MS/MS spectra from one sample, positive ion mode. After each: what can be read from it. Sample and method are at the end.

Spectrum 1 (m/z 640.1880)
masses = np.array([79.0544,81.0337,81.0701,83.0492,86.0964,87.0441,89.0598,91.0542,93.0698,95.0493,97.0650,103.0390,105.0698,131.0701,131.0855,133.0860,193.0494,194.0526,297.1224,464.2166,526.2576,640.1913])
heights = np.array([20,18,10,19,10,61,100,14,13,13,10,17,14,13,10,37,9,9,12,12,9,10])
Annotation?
Fragments with one fitting formula: 131.0855 C10H11+, 131.0701 C6H11O3+, 105.0698 C8H9+, 103.0390 C4H7O3+, 97.0650 C6H9O+, 95.0493 C6H7O+, 93.0698 C7H9+, 91.0542 C7H7+, 89.0598 C4H9O2+, 87.0441 C4H7O2+, 86.0964 C5H12N+, 83.0492 C5H7O+, 81.0701 C6H9+, 81.0337 C5H5O+, 79.0544 C6H7+. Often a marker: 89.0598 (polyethylene glycol unit); isomers are possible. Retention time: 3.8 min.

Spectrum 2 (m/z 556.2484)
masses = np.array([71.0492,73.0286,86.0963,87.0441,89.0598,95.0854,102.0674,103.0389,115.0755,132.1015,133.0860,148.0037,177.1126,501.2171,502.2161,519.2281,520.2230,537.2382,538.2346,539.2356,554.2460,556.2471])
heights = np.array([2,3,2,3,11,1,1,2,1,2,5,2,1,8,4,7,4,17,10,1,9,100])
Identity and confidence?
Losses from the precursor: 3 H2O to 502.2161. Fragments with one fitting formula: 115.0755 C6H11O2+, 103.0389 C4H7O3+, 95.0854 C7H11+, 89.0598 C4H9O2+, 87.0441 C4H7O2+, 86.0963 C5H12N+, 73.0286 C3H5O2+, 71.0492 C4H7O+. Often a marker: 89.0598 (polyethylene glycol unit); isomers are possible. Retention time: 4.0 min.

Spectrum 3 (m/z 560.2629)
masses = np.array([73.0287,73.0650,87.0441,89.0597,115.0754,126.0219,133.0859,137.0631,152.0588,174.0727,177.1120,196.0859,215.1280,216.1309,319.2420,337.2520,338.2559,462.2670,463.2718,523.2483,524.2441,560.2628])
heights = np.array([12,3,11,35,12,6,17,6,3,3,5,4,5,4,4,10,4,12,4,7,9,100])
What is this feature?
Losses from the precursor: 2 H2O to 524.2441. Fragments with one fitting formula: 115.0754 C6H11O2+, 89.0597 C4H9O2+, 87.0441 C4H7O2+, 73.0650 C4H9O+, 73.0287 C3H5O2+. Often a marker: 89.0597 (polyethylene glycol unit); isomers are possible. Retention time: 4.0 min.

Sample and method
Sample origin: Homo sapiens
MS platform: Q Exactive
Study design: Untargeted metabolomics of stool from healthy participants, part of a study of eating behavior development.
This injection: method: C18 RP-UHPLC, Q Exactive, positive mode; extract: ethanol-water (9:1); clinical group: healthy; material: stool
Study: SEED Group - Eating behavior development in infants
